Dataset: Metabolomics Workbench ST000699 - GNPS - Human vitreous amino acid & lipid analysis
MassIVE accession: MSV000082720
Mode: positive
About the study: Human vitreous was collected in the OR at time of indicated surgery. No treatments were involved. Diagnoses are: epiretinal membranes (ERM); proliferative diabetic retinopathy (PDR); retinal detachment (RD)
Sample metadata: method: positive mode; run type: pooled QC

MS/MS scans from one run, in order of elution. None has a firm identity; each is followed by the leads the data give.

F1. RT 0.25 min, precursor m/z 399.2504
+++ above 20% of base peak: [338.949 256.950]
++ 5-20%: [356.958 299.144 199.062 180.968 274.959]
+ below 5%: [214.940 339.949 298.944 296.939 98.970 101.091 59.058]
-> Ion formula probably C18H40O7P+. This scan alone may not settle the call. Much of the strong signal is not assigned to this ion.

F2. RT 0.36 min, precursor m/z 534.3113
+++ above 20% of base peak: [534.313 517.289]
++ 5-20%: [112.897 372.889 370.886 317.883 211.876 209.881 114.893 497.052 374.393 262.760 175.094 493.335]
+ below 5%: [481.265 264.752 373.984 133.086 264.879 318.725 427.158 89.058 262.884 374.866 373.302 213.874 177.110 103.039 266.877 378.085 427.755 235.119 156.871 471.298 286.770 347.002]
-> Precursor loses NH3 to 517.289. Small ions: 103.039 C4H7O3+. No confident formula. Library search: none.

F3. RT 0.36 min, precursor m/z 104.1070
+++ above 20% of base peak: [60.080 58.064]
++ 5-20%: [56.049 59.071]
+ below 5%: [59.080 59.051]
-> Small ions: 60.080 C3H10N+. No confident formula. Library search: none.
